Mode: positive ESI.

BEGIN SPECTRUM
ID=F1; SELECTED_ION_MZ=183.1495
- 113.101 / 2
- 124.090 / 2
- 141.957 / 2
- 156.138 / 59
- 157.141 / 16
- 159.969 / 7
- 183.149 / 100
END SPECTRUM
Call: Likely formula C10H18N2O ([M+H]+, ion C10H19N2O+). A better scan would help confirm this. Elutes at 202 s.
Peaks:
- 156.138 C9H18NO+
- 183.149 C10H19N2O+ precursor

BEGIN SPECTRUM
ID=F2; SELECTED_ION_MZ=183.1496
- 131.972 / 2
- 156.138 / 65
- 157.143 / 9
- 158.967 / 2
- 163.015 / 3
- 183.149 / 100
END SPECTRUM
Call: Likely formula C10H18N2O ([M+H]+, ion C10H19N2O+). Elutes at 202 s.
Peaks:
- 156.138 C9H18NO+
- 183.149 C10H19N2O+ precursor

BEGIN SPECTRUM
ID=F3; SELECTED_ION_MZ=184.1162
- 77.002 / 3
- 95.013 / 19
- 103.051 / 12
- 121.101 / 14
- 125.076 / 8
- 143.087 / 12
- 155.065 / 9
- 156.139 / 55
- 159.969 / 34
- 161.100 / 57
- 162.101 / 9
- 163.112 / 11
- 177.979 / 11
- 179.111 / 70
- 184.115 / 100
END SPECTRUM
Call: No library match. No confident formula. By mass alone: 121.101 C9H13+. Elutes at 207 s.

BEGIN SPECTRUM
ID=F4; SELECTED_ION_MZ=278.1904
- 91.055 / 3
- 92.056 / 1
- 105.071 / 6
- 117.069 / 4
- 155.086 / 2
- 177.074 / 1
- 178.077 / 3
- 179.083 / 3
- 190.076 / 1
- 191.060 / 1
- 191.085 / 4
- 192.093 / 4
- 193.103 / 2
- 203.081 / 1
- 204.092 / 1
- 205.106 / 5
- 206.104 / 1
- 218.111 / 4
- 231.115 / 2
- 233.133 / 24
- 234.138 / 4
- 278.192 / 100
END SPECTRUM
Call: The ion is C20H24N+. A better scan would help confirm this. Elutes at 249 s.
Peaks:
- 91.055 C7H7+
- 117.069 C9H9+
- 155.086 C12H11+
- 178.077 C14H10+•
- 191.085 C15H11+
- 192.093 C15H12+•
- 233.133 C18H17+
- 278.192 C20H24N+ precursor

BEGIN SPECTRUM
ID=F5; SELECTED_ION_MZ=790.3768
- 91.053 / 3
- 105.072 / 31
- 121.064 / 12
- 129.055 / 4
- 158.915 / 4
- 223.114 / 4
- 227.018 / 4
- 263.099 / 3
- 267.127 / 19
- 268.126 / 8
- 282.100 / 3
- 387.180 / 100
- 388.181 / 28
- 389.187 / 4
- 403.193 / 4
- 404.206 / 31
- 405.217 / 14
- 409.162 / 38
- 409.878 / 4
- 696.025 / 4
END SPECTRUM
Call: Tentatively Cc1ccc(C2OC3COC(c4ccc(C)cc4)OC3C(C(O)CO)O2)cc1 (C22H26O6, [2M+NH4]+). This ion alone may not settle the call. Elutes at 290 s.
Peaks:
- 121.064 C8H9O+
- 129.055 C6H9O3+
- 227.018 C9H7O7+
- 267.127 C17H17NO2+•
- 387.180 C22H27O6+
- 404.206 C22H30NO6+
- 405.217 C22H31NO6+•
- 409.162 C24H25O6+

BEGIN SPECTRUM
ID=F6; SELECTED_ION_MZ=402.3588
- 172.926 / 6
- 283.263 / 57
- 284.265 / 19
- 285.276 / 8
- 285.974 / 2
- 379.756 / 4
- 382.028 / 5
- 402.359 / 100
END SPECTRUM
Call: Ion formula probably C23H48NO4+. A better scan would help confirm this. Elutes at 361 s.
Peaks:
- 283.263 C18H35O2+
- 402.359 C23H48NO4+ precursor

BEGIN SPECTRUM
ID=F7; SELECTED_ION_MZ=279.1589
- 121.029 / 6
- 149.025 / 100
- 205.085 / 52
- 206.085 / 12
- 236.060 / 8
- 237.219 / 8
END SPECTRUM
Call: The ion is C16H23O4+. A better scan would help confirm this. Elutes at 377 s.

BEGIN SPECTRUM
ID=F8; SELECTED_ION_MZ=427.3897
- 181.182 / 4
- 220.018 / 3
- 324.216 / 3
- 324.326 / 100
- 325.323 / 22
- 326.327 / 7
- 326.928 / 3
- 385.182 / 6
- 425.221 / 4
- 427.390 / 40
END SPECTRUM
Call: Tentatively carboxymethyl-dimethyl-[3-(octadecanoylamino)propyl]azanium, CCCCCCCCCCCCCCCCCC(=O)NCCC[N+](C)(C)CC(=O)[O-] or a related isomer (C25H50N2O3, [M+H]+). Elutes at 384 s.
Possible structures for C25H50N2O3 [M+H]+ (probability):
- carboxymethyl-dimethyl-[3-(octadecanoylamino)propyl]azanium, CCCCCCCCCCCCCCCCCC(=O)NCCC[N+](C)(C)CC(=O)[O-] 60%
- CC(C)CCCCCCCCCCCCCCC(=O)NCCC[N+](C)(C)CC(=O)[O-] 4%
- not listed 36%
Peaks:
- 324.326 C21H42NO+
- 325.323 C20H41N2O+
- 427.390 C25H51N2O3+ precursor

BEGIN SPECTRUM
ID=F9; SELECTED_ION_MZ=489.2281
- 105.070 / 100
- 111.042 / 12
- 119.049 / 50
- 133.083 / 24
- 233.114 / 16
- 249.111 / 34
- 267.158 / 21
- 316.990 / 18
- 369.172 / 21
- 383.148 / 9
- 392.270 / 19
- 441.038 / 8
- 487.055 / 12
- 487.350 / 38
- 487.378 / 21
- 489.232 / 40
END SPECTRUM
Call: Ion formula probably C30H33O6+. This ion alone may not settle the call. Elutes at 412 s.
Peaks:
- 105.070 C8H9+
- 119.049 C8H7O+
- 249.111 C14H17O4+
- 267.158 C15H23O4+
- 383.148 C22H23O6+
- 489.232 C30H33O6+ precursor

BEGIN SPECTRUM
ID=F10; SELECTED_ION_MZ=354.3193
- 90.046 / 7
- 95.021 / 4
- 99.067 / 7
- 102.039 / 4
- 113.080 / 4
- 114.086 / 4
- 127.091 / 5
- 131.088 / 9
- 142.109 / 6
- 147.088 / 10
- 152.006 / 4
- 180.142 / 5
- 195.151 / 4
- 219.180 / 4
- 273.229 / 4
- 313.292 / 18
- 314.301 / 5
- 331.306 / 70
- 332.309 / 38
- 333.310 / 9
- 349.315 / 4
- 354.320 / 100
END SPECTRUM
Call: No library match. No confident formula. Elutes at 470 s.

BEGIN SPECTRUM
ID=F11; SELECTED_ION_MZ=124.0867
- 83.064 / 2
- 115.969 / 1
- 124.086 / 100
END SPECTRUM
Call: The ion is C6H10N3+. A better scan would help confirm this. Elutes at 486 s.

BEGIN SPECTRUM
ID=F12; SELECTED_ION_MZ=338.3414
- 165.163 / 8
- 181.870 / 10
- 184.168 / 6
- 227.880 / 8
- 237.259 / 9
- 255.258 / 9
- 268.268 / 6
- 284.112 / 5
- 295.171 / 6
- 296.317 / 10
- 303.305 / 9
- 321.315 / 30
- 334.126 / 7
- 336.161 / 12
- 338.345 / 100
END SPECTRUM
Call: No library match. No confident formula. Mass differences fit NH3 to 321.315, H2O + NH3 to 303.305. By mass alone: 165.163 C12H21+. Elutes at 498 s.

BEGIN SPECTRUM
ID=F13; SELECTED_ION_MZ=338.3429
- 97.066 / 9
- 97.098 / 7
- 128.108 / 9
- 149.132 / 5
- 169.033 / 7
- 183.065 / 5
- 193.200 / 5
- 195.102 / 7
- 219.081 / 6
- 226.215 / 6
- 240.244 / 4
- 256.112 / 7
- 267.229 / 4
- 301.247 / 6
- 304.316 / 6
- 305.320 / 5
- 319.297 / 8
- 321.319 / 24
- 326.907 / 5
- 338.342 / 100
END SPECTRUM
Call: The ion is C22H44NO+. A better scan would help confirm this. Elutes at 499 s.

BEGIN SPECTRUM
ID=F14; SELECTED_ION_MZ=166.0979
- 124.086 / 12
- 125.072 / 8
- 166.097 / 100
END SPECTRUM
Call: Ion formula probably C8H12N3O+. Elutes at 503 s.
Peaks:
- 124.086 C6H10N3+
- 125.072 C6H9N2O+
- 166.097 C8H12N3O+ precursor

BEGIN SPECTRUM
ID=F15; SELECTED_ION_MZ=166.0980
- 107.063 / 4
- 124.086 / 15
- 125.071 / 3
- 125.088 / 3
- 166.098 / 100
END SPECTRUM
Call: Likely formula C8H11N3O ([M+H]+, ion C8H12N3O+). Elutes at 537 s.
Peaks:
- 124.086 C6H10N3+
- 125.071 C6H9N2O+
- 166.098 C8H12N3O+ precursor

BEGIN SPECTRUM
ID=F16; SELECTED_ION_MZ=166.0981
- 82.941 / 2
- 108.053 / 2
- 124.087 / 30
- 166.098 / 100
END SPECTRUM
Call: Likely formula C8H11N3O ([M+H]+, ion C8H12N3O+). A better scan would help confirm this. Elutes at 555 s.
Possible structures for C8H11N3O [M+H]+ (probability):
- N-(2,5-dimethylpyrimidin-4-yl)acetamide, CC(=O)Nc1nc(C)ncc1C (in silico) 6%
- N-(2,6-dimethylpyrimidin-4-yl)acetamide, CC(=O)Nc1cc(C)nc(C)n1 (in silico) 4%
- N-(4,6-dimethylpyrimidin-2-yl)acetamide, CC(=O)Nc1nc(C)cc(C)n1 4%
- not listed 86%
Peaks:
- 124.087 C6H10N3+
- 166.098 C8H12N3O+ precursor

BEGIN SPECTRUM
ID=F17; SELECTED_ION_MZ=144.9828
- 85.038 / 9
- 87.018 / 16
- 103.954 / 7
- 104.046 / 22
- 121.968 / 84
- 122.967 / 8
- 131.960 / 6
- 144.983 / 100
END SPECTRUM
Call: Ion formula probably C5H2N2NaS+. A better scan would help confirm this. Some main peaks are unassigned, so the spectrum may be mixed. Elutes at 560 s.

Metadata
Acquired on: maXis
Run type: blank
Dataset: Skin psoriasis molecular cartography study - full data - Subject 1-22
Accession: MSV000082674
